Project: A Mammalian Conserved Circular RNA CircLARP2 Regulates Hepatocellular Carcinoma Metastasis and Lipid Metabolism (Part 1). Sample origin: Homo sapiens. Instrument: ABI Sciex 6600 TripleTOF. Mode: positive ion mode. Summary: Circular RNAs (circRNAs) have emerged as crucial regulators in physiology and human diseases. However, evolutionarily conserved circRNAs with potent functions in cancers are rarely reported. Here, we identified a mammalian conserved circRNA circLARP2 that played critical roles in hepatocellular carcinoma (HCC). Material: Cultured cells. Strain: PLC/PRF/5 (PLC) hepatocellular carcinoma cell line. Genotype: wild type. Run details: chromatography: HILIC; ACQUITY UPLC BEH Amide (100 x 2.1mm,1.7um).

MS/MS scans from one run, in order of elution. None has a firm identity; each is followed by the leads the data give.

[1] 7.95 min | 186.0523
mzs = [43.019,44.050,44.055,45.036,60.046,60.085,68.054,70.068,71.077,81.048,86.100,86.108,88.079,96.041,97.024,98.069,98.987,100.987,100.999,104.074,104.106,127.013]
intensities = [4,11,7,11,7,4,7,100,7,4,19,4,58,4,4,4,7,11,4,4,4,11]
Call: Ion formula C4H13NO5P+; adduct and structure open. A better scan would help confirm this. Some main peaks are unassigned, so the spectrum may be mixed. The spectrum may be mixed.

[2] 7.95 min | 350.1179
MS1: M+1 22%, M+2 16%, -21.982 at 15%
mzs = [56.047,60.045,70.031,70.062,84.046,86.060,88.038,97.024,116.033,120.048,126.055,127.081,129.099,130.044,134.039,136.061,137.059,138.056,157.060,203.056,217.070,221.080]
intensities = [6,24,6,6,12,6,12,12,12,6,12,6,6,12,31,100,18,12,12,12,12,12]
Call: Small ions: 116.033 C4H6NO3+, 88.038 C3H6NO2+, 86.060 C4H8NO+, 60.045 C2H6NO+.

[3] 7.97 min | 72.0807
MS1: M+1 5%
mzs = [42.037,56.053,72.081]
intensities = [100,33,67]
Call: Ion formula C4H10N+; adduct and structure open. A better scan would help confirm this. Some main peaks are unassigned, so the spectrum may be mixed.

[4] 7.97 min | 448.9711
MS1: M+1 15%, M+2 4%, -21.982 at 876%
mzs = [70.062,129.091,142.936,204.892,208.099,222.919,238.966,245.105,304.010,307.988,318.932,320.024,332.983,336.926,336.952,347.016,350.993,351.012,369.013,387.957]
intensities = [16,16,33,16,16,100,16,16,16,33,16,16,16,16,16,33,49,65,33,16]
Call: Neutral losses: SO3 to 369.013, H3PO4 to 350.993.

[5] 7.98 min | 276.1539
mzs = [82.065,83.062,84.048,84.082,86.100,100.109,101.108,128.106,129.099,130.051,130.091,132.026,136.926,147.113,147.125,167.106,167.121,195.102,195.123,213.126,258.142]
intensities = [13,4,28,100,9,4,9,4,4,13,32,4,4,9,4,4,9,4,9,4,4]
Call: Likely NC(CCCCNC(=O)CCC(N)C(=O)O)C(=O)O or a close isomer (C11H21N3O5, [M+H]+). Likely class: Carboxylic acids and derivatives.
Peak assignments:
- 82.065 = C5H8N+ loss of C6H14N2O5
- 84.082 = C5H10N+ loss of C6H12N2O5
- 101.108 = C5H13N2+ loss of C6H9NO5
- 128.106 = C7H14NO+ loss of C4H8N2O4
- 130.051 = C5H8NO3+ loss of C6H14N2O2
- 147.113 = C6H15N2O2+ loss of C5H7NO3
- 167.106 = C10H15O2+ loss of CH7N3O3
- 195.123 = C8H19O5+ loss of C3H3N3
Chance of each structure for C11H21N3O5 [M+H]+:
- NC(CCCCNC(=O)CCC(N)C(=O)O)C(=O)O 0.35
- gamma-Glutamyllysine, NCCCCC(NC(=O)CCC(N)C(=O)O)C(=O)O 0.20
- other 0.45

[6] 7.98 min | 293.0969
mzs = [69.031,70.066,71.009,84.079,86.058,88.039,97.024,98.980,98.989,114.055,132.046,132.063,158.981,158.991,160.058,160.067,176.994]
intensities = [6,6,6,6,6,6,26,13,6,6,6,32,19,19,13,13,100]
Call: Tentative composition C10H17N2O8+. A better scan would help confirm this. The spectrum may be mixed.

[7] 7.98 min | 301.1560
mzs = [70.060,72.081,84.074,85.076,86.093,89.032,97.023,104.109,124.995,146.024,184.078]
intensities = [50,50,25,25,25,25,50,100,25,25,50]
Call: Small ions: 85.076 C4H9N2+, 72.081 C4H10N+.

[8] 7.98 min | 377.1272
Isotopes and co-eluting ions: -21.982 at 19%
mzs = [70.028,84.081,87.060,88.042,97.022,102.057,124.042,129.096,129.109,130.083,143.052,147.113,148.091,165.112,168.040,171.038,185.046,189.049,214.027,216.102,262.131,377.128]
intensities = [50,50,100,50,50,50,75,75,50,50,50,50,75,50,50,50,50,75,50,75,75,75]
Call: Small ions: 171.038 C6H7N2O4+, 84.081 C5H10N+, 70.028 C3H4NO+. Possible markers: 84.081 (lysine or pipecolate immonium).

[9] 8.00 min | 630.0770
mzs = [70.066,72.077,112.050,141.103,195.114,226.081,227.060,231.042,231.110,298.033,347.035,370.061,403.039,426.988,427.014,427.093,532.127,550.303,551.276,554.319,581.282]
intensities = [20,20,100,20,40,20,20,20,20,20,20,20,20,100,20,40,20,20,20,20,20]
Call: Small ions: 141.103 C7H13N2O+, 70.066 C4H8N+. Possible markers: 70.066 (proline immonium). The spectrum may be mixed.

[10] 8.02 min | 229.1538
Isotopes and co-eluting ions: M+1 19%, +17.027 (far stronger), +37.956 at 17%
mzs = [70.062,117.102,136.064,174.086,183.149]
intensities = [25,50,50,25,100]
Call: Tentative composition C11H21N2O3+. Likely class: Carboxylic acids and derivatives.
Peak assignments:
- 117.102 = C5H13N2O+ loss of C6H8O2
- 183.149 = C10H19N2O+ loss of CH2O2

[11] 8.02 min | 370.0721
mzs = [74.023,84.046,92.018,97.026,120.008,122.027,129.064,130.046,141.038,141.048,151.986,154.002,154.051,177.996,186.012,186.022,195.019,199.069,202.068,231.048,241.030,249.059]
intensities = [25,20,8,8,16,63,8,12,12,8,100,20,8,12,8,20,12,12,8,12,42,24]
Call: Tentatively NC(CCC(=O)NC(CSSCC(N)C(=O)O)C(=O)O)C(=O)O (C11H19N3O7S2, [M+H]+). Likely class: Carboxylic acids and derivatives.
Peak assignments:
- 74.023 = C2H4NO2+
- 92.018 = C2H6NOS+
- 122.027 = C3H8NO2S+
- 141.048 = C6H9N2S+
- 186.022 = C7H8NO3S+ loss of C4H12N2O4S
- 202.068 = C3H12N3O7+ loss of C8H8S2
- 241.030 = C6H13N2O4S2+ loss of C5H7NO3
Chance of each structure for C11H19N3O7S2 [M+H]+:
- NC(CCC(=O)NC(CSSCC(N)C(=O)O)C(=O)O)C(=O)O 0.58
- other 0.42

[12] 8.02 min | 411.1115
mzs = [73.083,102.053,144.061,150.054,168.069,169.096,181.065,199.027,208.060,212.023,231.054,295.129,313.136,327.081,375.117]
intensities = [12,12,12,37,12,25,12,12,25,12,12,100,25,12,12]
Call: Tentative composition C12H25N2NaO10P+. This ion alone may not settle the call.
Peak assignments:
- 150.054 = C8H8NO2+
- 208.060 = C10H10NO4+
- 295.129 = C10H25NaO6P+ loss of C2N2O4
- 313.136 = C12H22N2NaO6+ loss of H3PO4
- 375.117 = C11H24N2O10P+ loss of CHNa

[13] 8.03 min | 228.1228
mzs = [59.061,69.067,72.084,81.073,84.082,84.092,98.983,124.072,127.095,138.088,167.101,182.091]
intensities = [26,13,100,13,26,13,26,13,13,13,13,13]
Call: Small ions: 84.082 C5H10N+, 59.061 C2H7N2+. Possible markers: 84.082 (lysine or pipecolate immonium). The spectrum may be mixed.

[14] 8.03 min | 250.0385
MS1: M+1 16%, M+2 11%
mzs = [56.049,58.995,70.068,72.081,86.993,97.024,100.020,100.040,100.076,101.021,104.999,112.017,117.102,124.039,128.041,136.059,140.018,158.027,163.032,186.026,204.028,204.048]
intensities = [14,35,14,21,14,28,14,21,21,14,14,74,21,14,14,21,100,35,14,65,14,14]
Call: Ion C8H12NO6S+, likely [M+H]+ of C8H11NO6S; structure open. Likely class: Carboxylic acids and derivatives. A better scan would help confirm this.
Peak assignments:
- 56.049 = C3H6N+ loss of C5H6O6S
- 58.995 = C2H3S+ loss of C6H9NO6
- 72.081 = C4H10N+ loss of C4H2O6S
- 100.020 = C4H6NS+ loss of C4H6O6
- 100.040 = C4H6NO2+ loss of C4H6O4S
- 100.076 = C5H10NO+ loss of C3H2O5S
- 104.999 = C3H5O2S+ loss of C5H7NO4
- 124.039 = C6H6NO2+ loss of C2H6O4S
- 136.059 = C4H10NO4+ loss of C4H2O2S
- 140.018 = C2H6NO6+ loss of C6H6S
- 158.027 = C6H8NO2S+ loss of C2H4O4
- 204.048 = C7H10NO6+ loss of CH2S

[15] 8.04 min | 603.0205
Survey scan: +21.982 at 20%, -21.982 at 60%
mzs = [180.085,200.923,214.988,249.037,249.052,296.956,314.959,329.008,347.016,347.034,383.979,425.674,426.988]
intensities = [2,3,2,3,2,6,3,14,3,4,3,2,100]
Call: [M+Na]+ of C15H22N2O18P2; a weak lead is Uridine 5'-diphosphoglucuronic acid, O=C(O)C1OC(OP(=O)(O)OP(=O)(O)OCC2OC(n3ccc(=O)[nH]c3=O)C(O)C2O)C(O)C(O)C1O or something close to it. Likely class: Pyrimidine nucleotides.
Chance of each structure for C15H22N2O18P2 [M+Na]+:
- Uridine 5'-diphosphoglucuronic acid, O=C(O)C1OC(OP(=O)(O)OP(=O)(O)OCC2OC(n3ccc(=O)[nH]c3=O)C(O)C2O)C(O)C(O)C1O 0.51
- O=CC(O)C(O)C(O)C(O)C(=O)OP(=O)(OCC1OC(n2ccc(=O)[nH]c2=O)C(O)C1O)OP(=O)(O)O 0.05
- O=C(OP(=O)(OCC1OC(n2ccc(=O)[nH]c2=O)C(O)C1O)OP(=O)(O)O)C1OC(O)C(O)C(O)C1O 0.04
- O=C(OC1C(COP(=O)(O)OP(=O)(O)O)OC(n2ccc(=O)[nH]c2=O)C1O)C(=O)C(O)C(O)C(O)CO 0.04
- O=C(O)C1OC(n2c(=O)ccn(C3OC(COP(=O)(O)OP(=O)(O)O)C(O)C3O)c2=O)C(O)C(O)C1O (in silico) 0.03
- other 0.33
